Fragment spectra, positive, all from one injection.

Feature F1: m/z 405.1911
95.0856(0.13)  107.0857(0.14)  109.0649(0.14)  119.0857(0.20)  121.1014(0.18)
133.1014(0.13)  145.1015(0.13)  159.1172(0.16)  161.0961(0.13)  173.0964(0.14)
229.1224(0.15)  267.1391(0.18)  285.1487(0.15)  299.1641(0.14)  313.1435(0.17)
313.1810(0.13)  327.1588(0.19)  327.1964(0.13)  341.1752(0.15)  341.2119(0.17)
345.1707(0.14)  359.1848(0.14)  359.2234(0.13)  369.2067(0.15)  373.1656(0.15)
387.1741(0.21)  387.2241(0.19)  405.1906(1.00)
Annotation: Composition C22H29O7+; not identified further. Eluted at 8.6 min.
Assigned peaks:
- m/z 95.0856 C7H11+
- m/z 107.0857 C8H11+
- m/z 109.0649 C7H9O+
- m/z 119.0857 C9H11+
- m/z 121.1014 C9H13+
- m/z 133.1014 C10H13+
- m/z 145.1015 C11H13+
- m/z 159.1172 C12H15+
- m/z 161.0961 C11H13O+
- m/z 173.0964 C12H13O+
- m/z 229.1224 C15H17O2+
- m/z 267.1391 C18H19O2+
- m/z 285.1487 C18H21O3+
- m/z 299.1641 C19H23O3+
- m/z 313.1435 C19H21O4+ (C3H8O3 lost)
- m/z 313.1810 C20H25O3+ (C2H4O4 lost)
- m/z 327.1588 C20H23O4+ (C2H6O3 lost)
- m/z 327.1964 C21H27O3+ (CH2O4 lost)
- m/z 341.1752 C21H25O4+ (CH2O2 + H2O lost)
- m/z 345.1707 C20H25O5+ (C2H4O2 lost)
- m/z 359.1848 C21H27O5+ (CH2O2 lost)
- m/z 373.1656 C21H25O6+ (CH4O lost)
- m/z 405.1906 precursor

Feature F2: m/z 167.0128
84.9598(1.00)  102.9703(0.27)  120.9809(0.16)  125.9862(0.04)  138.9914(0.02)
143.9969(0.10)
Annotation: Likely inorganic or metal-containing ion. Eluted at 8.7 min.

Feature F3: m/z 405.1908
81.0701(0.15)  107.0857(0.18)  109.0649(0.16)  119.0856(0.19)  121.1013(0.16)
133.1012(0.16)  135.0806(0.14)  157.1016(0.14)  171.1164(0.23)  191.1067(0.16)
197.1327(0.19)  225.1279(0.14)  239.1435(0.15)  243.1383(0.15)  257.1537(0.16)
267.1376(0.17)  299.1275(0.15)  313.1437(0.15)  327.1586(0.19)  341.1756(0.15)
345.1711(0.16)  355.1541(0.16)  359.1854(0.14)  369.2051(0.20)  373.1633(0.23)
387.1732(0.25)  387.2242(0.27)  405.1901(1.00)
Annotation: Likely formula C22H28O7 ([M+H]+, ion C22H29O7+). Eluted at 8.7 min.
Assigned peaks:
- m/z 81.0701 C6H9+
- m/z 107.0857 C8H11+
- m/z 109.0649 C7H9O+
- m/z 119.0856 C9H11+
- m/z 121.1013 C9H13+
- m/z 133.1012 C10H13+
- m/z 135.0806 C9H11O+
- m/z 157.1016 C12H13+
- m/z 171.1164 C13H15+
- m/z 191.1067 C12H15O2+
- m/z 197.1327 C15H17+
- m/z 225.1279 C16H17O+
- m/z 239.1435 C17H19O+
- m/z 243.1383 C16H19O2+
- m/z 257.1537 C17H21O2+
- m/z 267.1376 C18H19O2+
- m/z 299.1275 C18H19O4+
- m/z 313.1437 C19H21O4+ (C3H8O3 lost)
- m/z 327.1586 C20H23O4+ (C2H6O3 lost)
- m/z 341.1756 C21H25O4+ (CH2O2 + H2O lost)
- m/z 345.1711 C20H25O5+ (C2H4O2 lost)
- m/z 355.1541 C21H23O5+ (CH6O2 lost)
- m/z 359.1854 C21H27O5+ (CH2O2 lost)
- m/z 405.1901 precursor

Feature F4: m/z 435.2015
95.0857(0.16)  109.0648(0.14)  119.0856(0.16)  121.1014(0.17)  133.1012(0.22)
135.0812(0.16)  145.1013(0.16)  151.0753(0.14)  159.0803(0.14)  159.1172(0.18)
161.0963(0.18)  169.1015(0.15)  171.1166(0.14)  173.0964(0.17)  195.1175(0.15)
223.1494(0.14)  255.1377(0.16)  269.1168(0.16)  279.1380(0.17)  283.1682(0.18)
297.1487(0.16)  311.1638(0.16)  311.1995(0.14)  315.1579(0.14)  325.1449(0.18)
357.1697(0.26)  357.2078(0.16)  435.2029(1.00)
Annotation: Ion formula probably C23H31O8+. Eluted at 8.7 min.
Assigned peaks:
- m/z 95.0857 C7H11+
- m/z 109.0648 C7H9O+
- m/z 119.0856 C9H11+
- m/z 121.1014 C9H13+
- m/z 133.1012 C10H13+
- m/z 135.0812 C9H11O+
- m/z 145.1013 C11H13+
- m/z 151.0753 C9H11O2+
- m/z 159.0803 C11H11O+
- m/z 159.1172 C12H15+
- m/z 161.0963 C11H13O+
- m/z 169.1015 C13H13+
- m/z 171.1166 C13H15+
- m/z 173.0964 C12H13O+
- m/z 195.1175 C15H15+
- m/z 255.1377 C17H19O2+
- m/z 269.1168 C17H17O3+
- m/z 297.1487 C19H21O3+
- m/z 311.1638 C20H23O3+
- m/z 357.1697 C21H25O5+ (C2H6O3 lost)
- m/z 435.2029 precursor

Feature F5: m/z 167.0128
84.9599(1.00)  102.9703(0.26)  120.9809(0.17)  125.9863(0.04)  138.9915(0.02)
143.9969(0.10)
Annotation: Likely inorganic or metal-containing ion. Eluted at 8.8 min.

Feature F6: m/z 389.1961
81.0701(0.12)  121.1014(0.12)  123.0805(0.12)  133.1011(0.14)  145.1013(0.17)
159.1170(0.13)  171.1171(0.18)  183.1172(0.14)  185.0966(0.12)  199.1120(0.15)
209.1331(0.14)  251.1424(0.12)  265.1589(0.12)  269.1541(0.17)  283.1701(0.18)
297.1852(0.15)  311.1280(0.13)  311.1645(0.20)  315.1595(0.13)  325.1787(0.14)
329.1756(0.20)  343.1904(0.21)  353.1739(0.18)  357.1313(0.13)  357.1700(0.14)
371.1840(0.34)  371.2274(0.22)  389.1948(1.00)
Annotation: Composition C22H29O6+; not identified further. Eluted at 8.8 min.
Assigned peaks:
- m/z 81.0701 C6H9+
- m/z 121.1014 C9H13+
- m/z 123.0805 C8H11O+
- m/z 133.1011 C10H13+
- m/z 145.1013 C11H13+
- m/z 159.1170 C12H15+
- m/z 171.1171 C13H15+
- m/z 183.1172 C14H15+
- m/z 185.0966 C13H13O+
- m/z 199.1120 C14H15O+
- m/z 209.1331 C16H17+
- m/z 251.1424 C18H19O+
- m/z 265.1589 C19H21O+
- m/z 269.1541 C18H21O2+
- m/z 283.1701 C19H23O2+
- m/z 297.1852 C20H25O2+ (C2H4O4 lost)
- m/z 311.1280 C19H19O4+ (C3H10O2 lost)
- m/z 311.1645 C20H23O3+ (C2H6O3 lost)
- m/z 315.1595 C19H23O4+ (C3H6O2 lost)
- m/z 329.1756 C20H25O4+ (C2H4O2 lost)
- m/z 343.1904 C21H27O4+ (CH2O2 lost)
- m/z 353.1739 C22H25O4+ (2 H2O lost)
- m/z 357.1700 C21H25O5+ (CH4O lost)
- m/z 389.1948 precursor

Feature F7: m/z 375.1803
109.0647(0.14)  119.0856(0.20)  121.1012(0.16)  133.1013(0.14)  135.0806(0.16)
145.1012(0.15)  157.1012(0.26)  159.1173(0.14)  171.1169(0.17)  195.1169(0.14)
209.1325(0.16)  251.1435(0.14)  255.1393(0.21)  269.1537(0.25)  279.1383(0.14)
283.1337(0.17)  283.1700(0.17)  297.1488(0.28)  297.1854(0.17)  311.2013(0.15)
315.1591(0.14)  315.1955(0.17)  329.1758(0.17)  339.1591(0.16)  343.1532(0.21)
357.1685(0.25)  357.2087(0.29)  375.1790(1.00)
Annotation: Composition C21H27O6+; not identified further. Eluted at 8.8 min.
Assigned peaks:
- m/z 109.0647 C7H9O+
- m/z 119.0856 C9H11+
- m/z 121.1012 C9H13+
- m/z 133.1013 C10H13+
- m/z 135.0806 C9H11O+
- m/z 145.1012 C11H13+
- m/z 157.1012 C12H13+
- m/z 159.1173 C12H15+
- m/z 171.1169 C13H15+
- m/z 195.1169 C15H15+
- m/z 209.1325 C16H17+
- m/z 251.1435 C18H19O+
- m/z 269.1537 C18H21O2+
- m/z 279.1383 C19H19O2+ (C2H8O4 lost)
- m/z 283.1337 C18H19O3+ (C3H8O3 lost)
- m/z 283.1700 C19H23O2+ (C2H4O4 lost)
- m/z 297.1488 C19H21O3+ (C2H6O3 lost)
- m/z 297.1854 C20H25O2+ (CH2O4 lost)
- m/z 315.1591 C19H23O4+ (C2H4O2 lost)
- m/z 329.1758 C20H25O4+ (CH2O2 lost)
- m/z 339.1591 C21H23O4+ (2 H2O lost)
- m/z 343.1532 C20H23O5+ (CH4O lost)
- m/z 375.1790 precursor

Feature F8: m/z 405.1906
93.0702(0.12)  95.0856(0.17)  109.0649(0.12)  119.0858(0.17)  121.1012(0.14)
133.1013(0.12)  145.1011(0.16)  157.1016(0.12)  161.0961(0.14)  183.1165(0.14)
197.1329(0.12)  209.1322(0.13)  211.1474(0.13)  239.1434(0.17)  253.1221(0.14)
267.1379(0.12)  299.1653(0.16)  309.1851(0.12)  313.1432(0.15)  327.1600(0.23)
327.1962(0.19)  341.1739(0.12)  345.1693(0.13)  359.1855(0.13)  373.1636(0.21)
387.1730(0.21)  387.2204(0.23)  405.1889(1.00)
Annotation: Likely formula C22H28O7 ([M+H]+, ion C22H29O7+). Eluted at 8.8 min.
Assigned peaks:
- m/z 93.0702 C7H9+
- m/z 95.0856 C7H11+
- m/z 109.0649 C7H9O+
- m/z 119.0858 C9H11+
- m/z 121.1012 C9H13+
- m/z 133.1013 C10H13+
- m/z 145.1011 C11H13+
- m/z 157.1016 C12H13+
- m/z 161.0961 C11H13O+
- m/z 183.1165 C14H15+
- m/z 197.1329 C15H17+
- m/z 209.1322 C16H17+
- m/z 211.1474 C16H19+
- m/z 239.1434 C17H19O+
- m/z 253.1221 C17H17O2+
- m/z 267.1379 C18H19O2+
- m/z 299.1653 C19H23O3+
- m/z 309.1851 C21H25O2+ (CH4O5 lost)
- m/z 313.1432 C19H21O4+ (C3H8O3 lost)
- m/z 327.1600 C20H23O4+ (C2H6O3 lost)
- m/z 327.1962 C21H27O3+ (CH2O4 lost)
- m/z 341.1739 C21H25O4+ (CH2O2 + H2O lost)
- m/z 345.1693 C20H25O5+ (C2H4O2 lost)
- m/z 359.1855 C21H27O5+ (CH2O2 lost)
- m/z 373.1636 C21H25O6+ (CH4O lost)
- m/z 405.1889 precursor
Structure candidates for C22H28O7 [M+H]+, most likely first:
- COC(=O)C1CC(OC)C(=O)C2C1(C)CCC1C(=O)OC(c3ccoc3)CC12C, p=0.42
- C=C1CC23CC1(O)CCC2C12CCC(OC(C)=O)C(C)(C(=O)O1)C2C3C(=O)OC, p=0.05
- other, p=0.53

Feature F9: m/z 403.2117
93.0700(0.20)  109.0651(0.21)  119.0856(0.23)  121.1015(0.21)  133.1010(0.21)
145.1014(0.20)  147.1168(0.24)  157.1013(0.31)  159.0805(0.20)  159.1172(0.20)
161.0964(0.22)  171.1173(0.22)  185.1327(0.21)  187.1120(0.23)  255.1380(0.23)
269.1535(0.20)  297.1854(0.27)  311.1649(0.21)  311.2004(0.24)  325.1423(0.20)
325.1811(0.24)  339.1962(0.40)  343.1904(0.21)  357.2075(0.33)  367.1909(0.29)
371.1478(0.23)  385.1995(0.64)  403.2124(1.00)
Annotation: Composition C23H31O6+; not identified further. Eluted at 8.8 min.
Assigned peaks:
- m/z 93.0700 C7H9+
- m/z 109.0651 C7H9O+
- m/z 119.0856 C9H11+
- m/z 121.1015 C9H13+
- m/z 133.1010 C10H13+
- m/z 145.1014 C11H13+
- m/z 147.1168 C11H15+
- m/z 157.1013 C12H13+
- m/z 159.0805 C11H11O+
- m/z 159.1172 C12H15+
- m/z 161.0964 C11H13O+
- m/z 171.1173 C13H15+
- m/z 185.1327 C14H17+
- m/z 187.1120 C13H15O+
- m/z 255.1380 C17H19O2+
- m/z 269.1535 C18H21O2+
- m/z 297.1854 C20H25O2+
- m/z 311.1649 C20H23O3+ (C3H8O3 lost)
- m/z 311.2004 C21H27O2+ (C2H4O4 lost)
- m/z 325.1811 C21H25O3+ (C2H6O3 lost)
- m/z 339.1962 C22H27O3+ (CH2O2 + H2O lost)
- m/z 343.1904 C21H27O4+ (C2H4O2 lost)
- m/z 357.2075 C22H29O4+ (CH2O2 lost)
- m/z 367.1909 C23H27O4+ (2 H2O lost)
- m/z 403.2124 precursor

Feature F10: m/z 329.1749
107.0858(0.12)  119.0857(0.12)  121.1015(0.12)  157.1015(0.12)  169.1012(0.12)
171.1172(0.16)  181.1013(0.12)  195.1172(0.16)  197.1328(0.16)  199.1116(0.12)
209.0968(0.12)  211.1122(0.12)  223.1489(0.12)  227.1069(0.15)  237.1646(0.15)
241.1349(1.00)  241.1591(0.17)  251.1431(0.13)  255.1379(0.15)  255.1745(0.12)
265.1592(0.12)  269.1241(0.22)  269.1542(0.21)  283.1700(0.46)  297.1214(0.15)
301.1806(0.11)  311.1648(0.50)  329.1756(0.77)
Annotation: Composition C20H25O4+; not identified further. Eluted at 8.8 min.
Assigned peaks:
- m/z 107.0858 C8H11+
- m/z 119.0857 C9H11+
- m/z 121.1015 C9H13+
- m/z 157.1015 C12H13+
- m/z 169.1012 C13H13+
- m/z 171.1172 C13H15+
- m/z 181.1013 C14H13+
- m/z 195.1172 C15H15+
- m/z 197.1328 C15H17+
- m/z 199.1116 C14H15O+
- m/z 209.0968 C15H13O+
- m/z 211.1122 C15H15O+
- m/z 223.1489 C17H19+
- m/z 227.1069 C15H15O2+
- m/z 237.1646 C18H21+ (C2H4O4 lost)
- m/z 241.1591 C17H21O+ (C3H4O3 lost)
- m/z 251.1431 C18H19O+ (C2H6O3 lost)
- m/z 255.1379 C17H19O2+ (C3H6O2 lost)
- m/z 255.1745 C18H23O+ (C2H2O3 lost)
- m/z 265.1592 C19H21O+ (CH2O2 + H2O lost)
- m/z 269.1542 C18H21O2+ (C2H4O2 lost)
- m/z 283.1700 C19H23O2+ (CH2O2 lost)
- m/z 301.1806 C19H25O3+ (CO lost)
- m/z 311.1648 C20H23O3+ (H2O lost)
- m/z 329.1756 precursor

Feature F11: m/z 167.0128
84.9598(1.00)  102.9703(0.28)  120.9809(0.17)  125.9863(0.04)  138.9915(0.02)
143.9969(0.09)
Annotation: Likely inorganic or metal-containing ion. Eluted at 8.9 min.

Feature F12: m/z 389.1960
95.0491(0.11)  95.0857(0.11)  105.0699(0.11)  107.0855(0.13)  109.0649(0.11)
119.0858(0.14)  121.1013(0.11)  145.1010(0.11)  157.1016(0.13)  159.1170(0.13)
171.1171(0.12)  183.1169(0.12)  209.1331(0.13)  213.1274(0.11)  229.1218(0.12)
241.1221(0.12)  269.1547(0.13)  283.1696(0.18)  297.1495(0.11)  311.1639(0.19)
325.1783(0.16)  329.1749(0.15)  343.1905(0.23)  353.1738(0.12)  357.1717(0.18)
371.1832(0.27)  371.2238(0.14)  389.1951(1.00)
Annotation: Composition C22H29O6+; not identified further. Eluted at 8.9 min.
Assigned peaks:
- m/z 95.0491 C6H7O+
- m/z 95.0857 C7H11+
- m/z 105.0699 C8H9+
- m/z 107.0855 C8H11+
- m/z 109.0649 C7H9O+
- m/z 119.0858 C9H11+
- m/z 121.1013 C9H13+
- m/z 145.1010 C11H13+
- m/z 157.1016 C12H13+
- m/z 159.1170 C12H15+
- m/z 171.1171 C13H15+
- m/z 183.1169 C14H15+
- m/z 209.1331 C16H17+
- m/z 213.1274 C15H17O+
- m/z 229.1218 C15H17O2+
- m/z 241.1221 C16H17O2+
- m/z 269.1547 C18H21O2+
- m/z 283.1696 C19H23O2+
- m/z 297.1495 C19H21O3+ (C3H8O3 lost)
- m/z 311.1639 C20H23O3+ (C2H6O3 lost)
- m/z 329.1749 C20H25O4+ (C2H4O2 lost)
- m/z 343.1905 C21H27O4+ (CH2O2 lost)
- m/z 353.1738 C22H25O4+ (2 H2O lost)
- m/z 389.1951 precursor

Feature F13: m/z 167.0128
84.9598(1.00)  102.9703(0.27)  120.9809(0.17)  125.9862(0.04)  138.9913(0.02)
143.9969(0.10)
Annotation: Likely inorganic or metal-containing ion. Eluted at 9.0 min.

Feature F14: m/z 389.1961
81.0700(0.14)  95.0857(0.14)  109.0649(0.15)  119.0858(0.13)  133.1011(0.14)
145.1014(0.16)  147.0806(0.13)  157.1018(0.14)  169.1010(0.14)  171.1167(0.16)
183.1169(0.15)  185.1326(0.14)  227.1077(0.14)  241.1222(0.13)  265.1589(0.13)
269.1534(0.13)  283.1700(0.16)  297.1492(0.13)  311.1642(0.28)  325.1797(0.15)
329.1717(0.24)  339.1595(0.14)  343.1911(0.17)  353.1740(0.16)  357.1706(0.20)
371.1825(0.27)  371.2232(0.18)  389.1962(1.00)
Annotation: Likely formula C22H28O6 ([M+H]+, ion C22H29O6+). Eluted at 9.0 min.
Assigned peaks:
- m/z 81.0700 C6H9+
- m/z 95.0857 C7H11+
- m/z 109.0649 C7H9O+
- m/z 119.0858 C9H11+
- m/z 133.1011 C10H13+
- m/z 145.1014 C11H13+
- m/z 147.0806 C10H11O+
- m/z 157.1018 C12H13+
- m/z 169.1010 C13H13+
- m/z 171.1167 C13H15+
- m/z 183.1169 C14H15+
- m/z 185.1326 C14H17+
- m/z 227.1077 C15H15O2+
- m/z 241.1222 C16H17O2+
- m/z 265.1589 C19H21O+
- m/z 269.1534 C18H21O2+
- m/z 283.1700 C19H23O2+
- m/z 297.1492 C19H21O3+ (C3H8O3 lost)
- m/z 311.1642 C20H23O3+ (C2H6O3 lost)
- m/z 325.1797 C21H25O3+ (CH2O2 + H2O lost)
- m/z 339.1595 C21H23O4+ (CH6O2 lost)
- m/z 343.1911 C21H27O4+ (CH2O2 lost)
- m/z 353.1740 C22H25O4+ (2 H2O lost)
- m/z 357.1706 C21H25O5+ (CH4O lost)
- m/z 389.1962 precursor

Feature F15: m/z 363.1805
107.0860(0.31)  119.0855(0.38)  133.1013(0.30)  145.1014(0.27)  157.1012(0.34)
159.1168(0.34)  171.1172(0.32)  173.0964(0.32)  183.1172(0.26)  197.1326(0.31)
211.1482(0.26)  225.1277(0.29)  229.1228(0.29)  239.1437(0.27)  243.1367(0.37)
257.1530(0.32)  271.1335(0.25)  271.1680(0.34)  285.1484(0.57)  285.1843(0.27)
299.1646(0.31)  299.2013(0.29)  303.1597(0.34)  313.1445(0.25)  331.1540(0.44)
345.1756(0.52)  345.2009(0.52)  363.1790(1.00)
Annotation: Likely formula C20H26O6 ([M+H]+, ion C20H27O6+). Eluted at 9.0 min.
Assigned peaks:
- m/z 107.0860 C8H11+
- m/z 119.0855 C9H11+
- m/z 133.1013 C10H13+
- m/z 145.1014 C11H13+
- m/z 157.1012 C12H13+
- m/z 159.1168 C12H15+
- m/z 171.1172 C13H15+
- m/z 173.0964 C12H13O+
- m/z 183.1172 C14H15+
- m/z 197.1326 C15H17+
- m/z 211.1482 C16H19+
- m/z 225.1277 C16H17O+
- m/z 229.1228 C15H17O2+
- m/z 239.1437 C17H19O+
- m/z 257.1530 C17H21O2+
- m/z 271.1335 C17H19O3+ (C3H8O3 lost)
- m/z 285.1484 C18H21O3+ (C2H6O3 lost)
- m/z 285.1843 C19H25O2+ (CH2O4 lost)
- m/z 299.1646 C19H23O3+ (CH2O2 + H2O lost)
- m/z 303.1597 C18H23O4+ (C2H4O2 lost)
- m/z 313.1445 C19H21O4+ (CH6O2 lost)
- m/z 331.1540 C19H23O5+ (CH4O lost)
- m/z 363.1790 precursor

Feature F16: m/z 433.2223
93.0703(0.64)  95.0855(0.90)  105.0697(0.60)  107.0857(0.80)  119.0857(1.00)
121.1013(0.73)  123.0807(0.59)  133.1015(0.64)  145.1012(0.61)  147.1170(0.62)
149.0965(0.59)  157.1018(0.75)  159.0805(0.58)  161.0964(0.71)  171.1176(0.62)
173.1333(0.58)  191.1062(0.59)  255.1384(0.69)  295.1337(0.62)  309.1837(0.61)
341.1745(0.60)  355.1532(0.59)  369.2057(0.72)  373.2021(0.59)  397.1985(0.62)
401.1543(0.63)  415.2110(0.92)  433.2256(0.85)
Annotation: Likely formula C24H32O7 ([M+H]+, ion C24H33O7+). Eluted at 9.0 min.
Assigned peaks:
- m/z 93.0703 C7H9+
- m/z 95.0855 C7H11+
- m/z 105.0697 C8H9+
- m/z 107.0857 C8H11+
- m/z 119.0857 C9H11+
- m/z 121.1013 C9H13+
- m/z 123.0807 C8H11O+
- m/z 133.1015 C10H13+
- m/z 145.1012 C11H13+
- m/z 147.1170 C11H15+
- m/z 149.0965 C10H13O+
- m/z 157.1018 C12H13+
- m/z 159.0805 C11H11O+
- m/z 161.0964 C11H13O+
- m/z 171.1176 C13H15+
- m/z 173.1333 C13H17+
- m/z 191.1062 C12H15O2+
- m/z 255.1384 C17H19O2+
- m/z 341.1745 C21H25O4+ (C3H8O3 lost)
- m/z 355.1532 C21H23O5+ (C3H10O2 lost)
- m/z 369.2057 C23H29O4+ (CH2O2 + H2O lost)
- m/z 373.2021 C22H29O5+ (C2H4O2 lost)
- m/z 415.2110 C24H31O6+ (H2O lost)
- m/z 433.2256 precursor

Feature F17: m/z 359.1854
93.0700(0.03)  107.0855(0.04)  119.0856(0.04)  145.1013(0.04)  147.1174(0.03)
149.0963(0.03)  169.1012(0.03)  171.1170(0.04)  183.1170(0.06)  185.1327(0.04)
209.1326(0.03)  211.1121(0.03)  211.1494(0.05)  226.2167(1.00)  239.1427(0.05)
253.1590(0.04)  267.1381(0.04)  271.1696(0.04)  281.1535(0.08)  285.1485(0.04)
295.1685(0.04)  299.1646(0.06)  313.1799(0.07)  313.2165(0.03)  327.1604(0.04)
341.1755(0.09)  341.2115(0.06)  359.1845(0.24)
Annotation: Composition C21H27O5+; not identified further. Some main peaks are unassigned, so the spectrum may be mixed. Eluted at 9.0 min.

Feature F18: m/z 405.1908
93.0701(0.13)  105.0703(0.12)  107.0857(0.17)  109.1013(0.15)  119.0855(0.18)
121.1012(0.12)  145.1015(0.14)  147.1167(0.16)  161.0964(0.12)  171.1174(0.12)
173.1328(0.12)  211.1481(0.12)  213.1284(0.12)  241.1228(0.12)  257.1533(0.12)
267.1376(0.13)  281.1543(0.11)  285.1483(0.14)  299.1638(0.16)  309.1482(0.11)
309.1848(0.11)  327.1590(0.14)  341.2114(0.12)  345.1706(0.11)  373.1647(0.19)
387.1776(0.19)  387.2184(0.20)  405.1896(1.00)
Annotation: Likely formula C22H28O7 ([M+H]+, ion C22H29O7+). Eluted at 9.1 min.
Assigned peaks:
- m/z 93.0701 C7H9+
- m/z 105.0703 C8H9+
- m/z 107.0857 C8H11+
- m/z 109.1013 C8H13+
- m/z 119.0855 C9H11+
- m/z 121.1012 C9H13+
- m/z 145.1015 C11H13+
- m/z 147.1167 C11H15+
- m/z 161.0964 C11H13O+
- m/z 171.1174 C13H15+
- m/z 173.1328 C13H17+
- m/z 211.1481 C16H19+
- m/z 213.1284 C15H17O+
- m/z 241.1228 C16H17O2+
- m/z 257.1533 C17H21O2+
- m/z 267.1376 C18H19O2+
- m/z 281.1543 C19H21O2+
- m/z 285.1483 C18H21O3+
- m/z 299.1638 C19H23O3+
- m/z 309.1482 C20H21O3+ (C2H8O4 lost)
- m/z 309.1848 C21H25O2+ (CH4O5 lost)
- m/z 327.1590 C20H23O4+ (C2H6O3 lost)
- m/z 345.1706 C20H25O5+ (C2H4O2 lost)
- m/z 373.1647 C21H25O6+ (CH4O lost)
- m/z 405.1896 precursor

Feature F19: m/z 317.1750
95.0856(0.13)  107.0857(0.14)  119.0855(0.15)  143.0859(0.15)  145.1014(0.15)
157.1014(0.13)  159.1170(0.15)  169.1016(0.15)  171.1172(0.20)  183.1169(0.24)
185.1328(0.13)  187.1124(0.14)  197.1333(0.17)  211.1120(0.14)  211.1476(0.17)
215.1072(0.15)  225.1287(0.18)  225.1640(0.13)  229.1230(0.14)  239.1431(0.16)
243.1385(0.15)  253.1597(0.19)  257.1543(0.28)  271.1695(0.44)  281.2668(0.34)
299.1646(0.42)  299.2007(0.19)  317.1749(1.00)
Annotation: Likely formula C19H24O4 ([M+H]+, ion C19H25O4+). Eluted at 9.1 min.
Assigned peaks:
- m/z 95.0856 C7H11+
- m/z 107.0857 C8H11+
- m/z 119.0855 C9H11+
- m/z 143.0859 C11H11+
- m/z 145.1014 C11H13+
- m/z 157.1014 C12H13+
- m/z 159.1170 C12H15+
- m/z 169.1016 C13H13+
- m/z 171.1172 C13H15+
- m/z 183.1169 C14H15+
- m/z 185.1328 C14H17+
- m/z 187.1124 C13H15O+
- m/z 197.1333 C15H17+
- m/z 211.1120 C15H15O+
- m/z 211.1476 C16H19+
- m/z 215.1072 C14H15O2+
- m/z 225.1640 C17H21+ (C2H4O4 lost)
- m/z 229.1230 C15H17O2+ (C4H8O2 lost)
- m/z 239.1431 C17H19O+ (C2H6O3 lost)
- m/z 243.1385 C16H19O2+ (C3H6O2 lost)
- m/z 253.1597 C18H21O+ (CH2O2 + H2O lost)
- m/z 257.1543 C17H21O2+ (C2H4O2 lost)
- m/z 271.1695 C18H23O2+ (CH2O2 lost)
- m/z 299.1646 C19H23O3+ (H2O lost)
- m/z 317.1749 precursor

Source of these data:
Source given for the study: environmental samples
Acquired on: Q Exactive
Preparation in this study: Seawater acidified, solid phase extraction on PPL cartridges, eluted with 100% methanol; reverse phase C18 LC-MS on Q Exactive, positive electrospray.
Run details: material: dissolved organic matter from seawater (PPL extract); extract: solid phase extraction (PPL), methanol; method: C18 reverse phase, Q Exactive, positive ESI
Study: Lab ETNP 2017 and 2018
Tags: DOM, marine metabolomes
Accession: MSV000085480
